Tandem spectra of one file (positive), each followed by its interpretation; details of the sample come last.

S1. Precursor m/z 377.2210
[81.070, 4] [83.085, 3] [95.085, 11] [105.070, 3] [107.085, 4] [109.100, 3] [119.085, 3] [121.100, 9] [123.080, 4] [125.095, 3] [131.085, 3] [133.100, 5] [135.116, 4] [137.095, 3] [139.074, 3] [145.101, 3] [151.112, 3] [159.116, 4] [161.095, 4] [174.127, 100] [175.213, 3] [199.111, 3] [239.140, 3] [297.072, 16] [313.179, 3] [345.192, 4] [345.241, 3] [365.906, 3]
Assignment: Fragments with one fitting formula: 174.127 C12H16N+, 121.100 C9H13+, 95.085 C7H11+. Retention time: 10.4 min.

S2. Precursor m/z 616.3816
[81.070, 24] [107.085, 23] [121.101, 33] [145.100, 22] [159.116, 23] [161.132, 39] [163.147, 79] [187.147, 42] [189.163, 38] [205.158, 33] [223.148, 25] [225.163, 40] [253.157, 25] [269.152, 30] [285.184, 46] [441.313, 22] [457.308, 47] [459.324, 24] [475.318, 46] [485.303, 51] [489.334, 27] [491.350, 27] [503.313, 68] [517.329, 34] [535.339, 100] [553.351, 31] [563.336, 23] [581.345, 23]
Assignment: Fragments with one fitting formula: 163.147 C12H19+, 161.132 C12H17+, 159.116 C12H15+, 145.100 C11H13+, 121.101 C9H13+, 107.085 C8H11+, 81.070 C6H9+. Retention time: 10.4 min.

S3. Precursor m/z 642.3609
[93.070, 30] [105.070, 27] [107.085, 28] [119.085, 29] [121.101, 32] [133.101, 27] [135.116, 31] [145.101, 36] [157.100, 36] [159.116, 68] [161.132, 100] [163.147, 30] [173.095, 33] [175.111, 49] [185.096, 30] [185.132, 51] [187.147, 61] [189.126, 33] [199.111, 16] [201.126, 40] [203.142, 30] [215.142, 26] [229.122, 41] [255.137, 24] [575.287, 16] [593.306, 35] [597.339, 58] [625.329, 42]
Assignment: Fragments with one fitting formula: 163.147 C12H19+, 161.132 C12H17+, 159.116 C12H15+, 157.100 C12H13+, 145.101 C11H13+, 135.116 C10H15+, 133.101 C10H13+, 121.101 C9H13+, 119.085 C9H11+, 107.085 C8H11+, 105.070 C8H9+, 93.070 C7H9+. Retention time: 10.4 min.

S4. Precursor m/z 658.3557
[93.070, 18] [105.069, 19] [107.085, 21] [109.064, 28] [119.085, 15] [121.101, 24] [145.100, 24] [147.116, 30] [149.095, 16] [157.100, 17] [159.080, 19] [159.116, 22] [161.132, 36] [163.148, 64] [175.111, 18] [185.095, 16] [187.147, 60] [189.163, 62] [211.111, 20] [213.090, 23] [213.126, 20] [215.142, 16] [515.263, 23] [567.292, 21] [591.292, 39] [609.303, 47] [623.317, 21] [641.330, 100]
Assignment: Fragments with one fitting formula: 163.148 C12H19+, 161.132 C12H17+, 159.116 C12H15+, 157.100 C12H13+, 149.095 C10H13O+, 147.116 C11H15+, 145.100 C11H13+, 121.101 C9H13+, 119.085 C9H11+, 109.064 C7H9O+, 107.085 C8H11+, 105.069 C8H9+, 93.070 C7H9+. Retention time: 10.2 min.

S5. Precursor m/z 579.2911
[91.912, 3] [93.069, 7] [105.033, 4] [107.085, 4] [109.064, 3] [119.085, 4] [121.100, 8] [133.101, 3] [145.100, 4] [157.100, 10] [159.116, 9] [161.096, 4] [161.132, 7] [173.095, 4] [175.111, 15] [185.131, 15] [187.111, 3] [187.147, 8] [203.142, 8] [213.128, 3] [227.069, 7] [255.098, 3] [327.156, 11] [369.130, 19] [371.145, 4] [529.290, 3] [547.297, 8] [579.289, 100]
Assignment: Fragments with one fitting formula: 161.132 C12H17+, 159.116 C12H15+, 157.100 C12H13+, 145.100 C11H13+, 133.101 C10H13+, 121.100 C9H13+, 119.085 C9H11+, 109.064 C7H9O+, 107.085 C8H11+, 93.069 C7H9+. Retention time: 10.3 min.

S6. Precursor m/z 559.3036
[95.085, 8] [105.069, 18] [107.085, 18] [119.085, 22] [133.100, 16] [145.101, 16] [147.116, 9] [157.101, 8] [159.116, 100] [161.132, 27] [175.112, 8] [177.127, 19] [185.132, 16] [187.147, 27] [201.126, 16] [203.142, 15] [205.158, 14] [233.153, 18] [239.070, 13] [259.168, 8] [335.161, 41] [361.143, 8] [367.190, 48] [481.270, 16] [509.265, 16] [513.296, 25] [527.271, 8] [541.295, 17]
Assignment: Fragments with one fitting formula: 161.132 C12H17+, 159.116 C12H15+, 157.101 C12H13+, 147.116 C11H15+, 145.101 C11H13+, 133.100 C10H13+, 119.085 C9H11+, 107.085 C8H11+, 105.069 C8H9+, 95.085 C7H11+. Retention time: 10.4 min.

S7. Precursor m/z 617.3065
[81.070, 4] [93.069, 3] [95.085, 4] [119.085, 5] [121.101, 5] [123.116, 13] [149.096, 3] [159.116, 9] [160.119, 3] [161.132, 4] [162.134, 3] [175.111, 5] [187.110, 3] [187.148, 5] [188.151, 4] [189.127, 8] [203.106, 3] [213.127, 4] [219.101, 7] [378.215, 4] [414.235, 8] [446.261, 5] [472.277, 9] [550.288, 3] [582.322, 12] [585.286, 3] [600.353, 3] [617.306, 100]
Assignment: Fragments with one fitting formula: 161.132 C12H17+, 159.116 C12H15+, 149.096 C10H13O+, 123.116 C9H15+, 121.101 C9H13+, 119.085 C9H11+, 95.085 C7H11+, 93.069 C7H9+, 81.070 C6H9+. Retention time: 10.5 min.

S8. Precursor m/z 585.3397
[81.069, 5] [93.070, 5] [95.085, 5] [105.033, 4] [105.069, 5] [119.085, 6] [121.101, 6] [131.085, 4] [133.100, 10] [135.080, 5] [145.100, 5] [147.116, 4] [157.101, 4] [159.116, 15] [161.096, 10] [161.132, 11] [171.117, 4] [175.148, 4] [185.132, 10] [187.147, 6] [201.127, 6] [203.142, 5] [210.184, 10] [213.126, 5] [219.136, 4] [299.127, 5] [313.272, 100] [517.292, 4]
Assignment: Fragments with one fitting formula: 161.132 C12H17+, 159.116 C12H15+, 133.100 C10H13+, 121.101 C9H13+, 119.085 C9H11+, 105.069 C8H9+, 95.085 C7H11+, 81.069 C6H9+. Retention time: 10.4 min.

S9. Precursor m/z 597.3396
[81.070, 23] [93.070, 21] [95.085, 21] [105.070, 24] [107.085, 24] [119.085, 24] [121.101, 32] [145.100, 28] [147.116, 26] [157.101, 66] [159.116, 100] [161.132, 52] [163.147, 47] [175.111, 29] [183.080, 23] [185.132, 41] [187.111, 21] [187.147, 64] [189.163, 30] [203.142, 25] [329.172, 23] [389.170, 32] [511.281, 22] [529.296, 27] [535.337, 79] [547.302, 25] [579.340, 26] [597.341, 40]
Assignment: Fragments with one fitting formula: 163.147 C12H19+, 161.132 C12H17+, 159.116 C12H15+, 157.101 C12H13+, 147.116 C11H15+, 121.101 C9H13+, 119.085 C9H11+, 107.085 C8H11+, 105.070 C8H9+, 95.085 C7H11+, 93.070 C7H9+, 81.070 C6H9+. Retention time: 10.4 min.

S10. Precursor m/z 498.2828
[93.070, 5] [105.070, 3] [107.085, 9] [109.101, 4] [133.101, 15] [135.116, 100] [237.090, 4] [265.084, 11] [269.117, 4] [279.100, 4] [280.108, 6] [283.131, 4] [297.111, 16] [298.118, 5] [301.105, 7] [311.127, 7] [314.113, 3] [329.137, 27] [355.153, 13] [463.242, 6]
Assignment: Fragments with one fitting formula: 135.116 C10H15+, 133.101 C10H13+, 107.085 C8H11+. Retention time: 10.5 min.

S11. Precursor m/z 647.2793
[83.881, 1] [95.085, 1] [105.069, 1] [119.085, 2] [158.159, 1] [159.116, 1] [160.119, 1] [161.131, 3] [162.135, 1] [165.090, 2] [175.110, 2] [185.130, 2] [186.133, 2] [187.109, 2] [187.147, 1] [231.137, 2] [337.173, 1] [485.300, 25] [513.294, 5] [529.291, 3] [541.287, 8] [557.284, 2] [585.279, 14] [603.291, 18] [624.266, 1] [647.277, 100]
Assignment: Fragments with one fitting formula: 161.131 C12H17+, 159.116 C12H15+, 119.085 C9H11+, 105.069 C8H9+, 95.085 C7H11+. Retention time: 10.3 min.

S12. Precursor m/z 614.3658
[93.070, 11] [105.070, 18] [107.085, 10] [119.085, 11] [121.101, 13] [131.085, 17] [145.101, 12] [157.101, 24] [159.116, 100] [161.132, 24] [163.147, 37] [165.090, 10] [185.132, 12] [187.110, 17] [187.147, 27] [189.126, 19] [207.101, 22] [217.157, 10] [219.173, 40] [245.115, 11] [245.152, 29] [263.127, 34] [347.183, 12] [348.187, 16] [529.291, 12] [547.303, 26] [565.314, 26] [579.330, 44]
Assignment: Fragments with one fitting formula: 163.147 C12H19+, 161.132 C12H17+, 159.116 C12H15+, 157.101 C12H13+, 145.101 C11H13+, 131.085 C10H11+, 121.101 C9H13+, 119.085 C9H11+, 107.085 C8H11+, 105.070 C8H9+, 93.070 C7H9+. Retention time: 10.5 min.

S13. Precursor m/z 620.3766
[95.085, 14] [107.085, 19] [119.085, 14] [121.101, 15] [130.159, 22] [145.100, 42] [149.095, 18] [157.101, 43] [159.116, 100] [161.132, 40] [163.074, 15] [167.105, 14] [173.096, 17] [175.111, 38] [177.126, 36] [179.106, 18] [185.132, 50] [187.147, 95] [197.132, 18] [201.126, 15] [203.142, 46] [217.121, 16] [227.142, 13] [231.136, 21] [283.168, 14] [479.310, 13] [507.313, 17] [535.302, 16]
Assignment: Fragments with one fitting formula: 161.132 C12H17+, 159.116 C12H15+, 157.101 C12H13+, 145.100 C11H13+, 130.159 C8H20N+, 121.101 C9H13+, 119.085 C9H11+, 107.085 C8H11+, 95.085 C7H11+. Retention time: 10.3 min.

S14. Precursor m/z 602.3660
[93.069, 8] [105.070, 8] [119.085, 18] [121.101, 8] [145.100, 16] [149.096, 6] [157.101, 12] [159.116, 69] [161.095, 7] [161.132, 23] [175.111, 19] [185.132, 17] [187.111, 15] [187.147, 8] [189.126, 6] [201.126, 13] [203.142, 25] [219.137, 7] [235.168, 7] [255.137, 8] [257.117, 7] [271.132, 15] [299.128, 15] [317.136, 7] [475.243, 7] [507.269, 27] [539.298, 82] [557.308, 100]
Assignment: Fragments with one fitting formula: 161.132 C12H17+, 159.116 C12H15+, 157.101 C12H13+, 149.096 C10H13O+, 145.100 C11H13+, 121.101 C9H13+, 119.085 C9H11+, 105.070 C8H9+, 93.069 C7H9+. Retention time: 10.3 min.

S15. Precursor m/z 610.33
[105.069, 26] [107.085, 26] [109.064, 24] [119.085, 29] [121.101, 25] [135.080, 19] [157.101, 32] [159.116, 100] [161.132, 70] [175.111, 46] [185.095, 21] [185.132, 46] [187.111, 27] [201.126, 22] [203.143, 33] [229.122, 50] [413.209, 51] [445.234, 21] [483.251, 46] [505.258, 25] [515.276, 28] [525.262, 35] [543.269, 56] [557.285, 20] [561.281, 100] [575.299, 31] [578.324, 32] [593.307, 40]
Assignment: Fragments with one fitting formula: 161.132 C12H17+, 159.116 C12H15+, 157.101 C12H13+, 135.080 C9H11O+, 121.101 C9H13+, 119.085 C9H11+, 109.064 C7H9O+, 107.085 C8H11+, 105.069 C8H9+. Retention time: 10.4 min.

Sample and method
Source given for the study: environmental samples
Instrument: Q Exactive
Run details: method: C18 reverse phase, positive mode, Q Exactive; setting: Amazon rain-forest soil; material: soil dissolved organic matter; extract: solid phase extraction (PPL), methanol
Dataset: Soil DOM
